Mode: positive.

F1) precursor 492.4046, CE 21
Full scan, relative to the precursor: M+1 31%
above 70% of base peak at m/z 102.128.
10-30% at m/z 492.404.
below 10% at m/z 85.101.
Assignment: [M+H]+ of C30H53NO4; best candidate, uncertain: CCCCCCNC(=O)CCC(C)C1CCC2C3C(O)CC4CC(O)CCC4(C)C3CC(O)C12C. Eluted at 403 s.
Chance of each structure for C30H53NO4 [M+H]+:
CCCCCCNC(=O)CCC(C)C1CCC2C3C(O)CC4CC(O)CCC4(C)C3CC(O)C12C 0.51
CCCCCCNC(=O)CCC(C)C1CCC2C3C(O)C(O)C4CC(O)CCC4(C)C3CCC12C (in silico) 0.04
none of these 0.45
Peak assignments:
85.101 C6H13+
102.128 C6H16N+
492.404 precursor

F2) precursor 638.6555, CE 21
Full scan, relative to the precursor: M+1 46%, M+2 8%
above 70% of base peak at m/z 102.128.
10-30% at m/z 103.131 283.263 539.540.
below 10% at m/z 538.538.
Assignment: Candidate ion formulas, none certain: C40H84N3O2+ (49% of fragment height). Eluted at 403 s.

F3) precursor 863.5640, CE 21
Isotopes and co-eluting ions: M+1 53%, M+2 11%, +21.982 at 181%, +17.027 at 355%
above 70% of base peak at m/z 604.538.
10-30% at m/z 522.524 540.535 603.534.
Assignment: Ion formula probably C45H84O13P+. Eluted at 401 s.

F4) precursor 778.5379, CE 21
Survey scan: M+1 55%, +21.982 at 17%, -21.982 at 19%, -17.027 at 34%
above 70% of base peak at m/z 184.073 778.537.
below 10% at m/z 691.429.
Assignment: C44H77NO8P+; most likely C44H76NO8P as [M+H]+. No structure assigned. Class: Glycerophospholipids. Eluted at 399 s.
Peak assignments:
184.073 C5H15NO4P+
778.537 precursor

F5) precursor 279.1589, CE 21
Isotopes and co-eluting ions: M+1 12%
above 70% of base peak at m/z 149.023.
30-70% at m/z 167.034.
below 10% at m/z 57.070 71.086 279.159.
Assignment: [M+H]+ of C16H22O4; best candidate, uncertain: MEHP, CCCCC(CC)COC(=O)c1ccccc1C(=O)O. Class: Benzene and substituted derivatives. Eluted at 404 s.
Chance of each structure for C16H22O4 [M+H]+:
MEHP, CCCCC(CC)COC(=O)c1ccccc1C(=O)O 0.67
Octyl hydrogen phthalate, CCCCCCCCOC(=O)c1ccccc1C(=O)O 0.04
none of these 0.29
Peak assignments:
57.070 C4H9+
71.086 C5H11+
149.023 C8H5O3+ loss of C8H18O
167.034 C8H7O4+ loss of C8H16
279.159 precursor

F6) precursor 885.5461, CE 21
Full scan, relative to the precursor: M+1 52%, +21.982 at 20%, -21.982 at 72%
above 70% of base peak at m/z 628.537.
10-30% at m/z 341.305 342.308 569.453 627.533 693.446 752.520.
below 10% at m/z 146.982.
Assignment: Ion formula probably C45H83NaO13P+. This ion alone may not settle the call. Eluted at 405 s.

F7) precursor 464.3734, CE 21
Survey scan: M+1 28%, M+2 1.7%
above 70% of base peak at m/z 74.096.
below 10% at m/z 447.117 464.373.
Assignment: Ion formula probably C28H50NO4+. Eluted at 401 s.
Peak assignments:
74.096 C4H12N+
464.373 precursor

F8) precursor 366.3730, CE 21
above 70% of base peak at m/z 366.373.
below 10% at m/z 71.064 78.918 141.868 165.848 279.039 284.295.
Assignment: Ion formula probably C24H48NO+. Eluted at 401 s.
Chance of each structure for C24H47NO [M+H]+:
N-cyclohexyloctadecanamide, CCCCCCCCCCCCCCCCCC(=O)NC1CCCCC1 0.13
none of these 0.87
Peak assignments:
284.295 C18H38NO+ loss of C6H10
366.373 precursor

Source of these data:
Organism: Homo sapiens; human cytomegalovirus
Acquired on: Thermo Orbitrap Exploris 240
Study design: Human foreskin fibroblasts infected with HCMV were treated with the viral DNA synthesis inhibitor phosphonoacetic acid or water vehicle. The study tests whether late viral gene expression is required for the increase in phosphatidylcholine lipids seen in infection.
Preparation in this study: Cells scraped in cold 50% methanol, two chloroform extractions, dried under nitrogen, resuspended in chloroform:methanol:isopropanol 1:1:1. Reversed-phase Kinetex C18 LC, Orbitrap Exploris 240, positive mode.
This injection: time: 72 hours post infection; method: positive mode, reversed phase C18; strain: primary human foreskin fibroblasts (HFF); dose: 100 ug/mL; treatment: HCMV infection with phosphonoacetic acid; material: cultured primary fibroblast cells
Study: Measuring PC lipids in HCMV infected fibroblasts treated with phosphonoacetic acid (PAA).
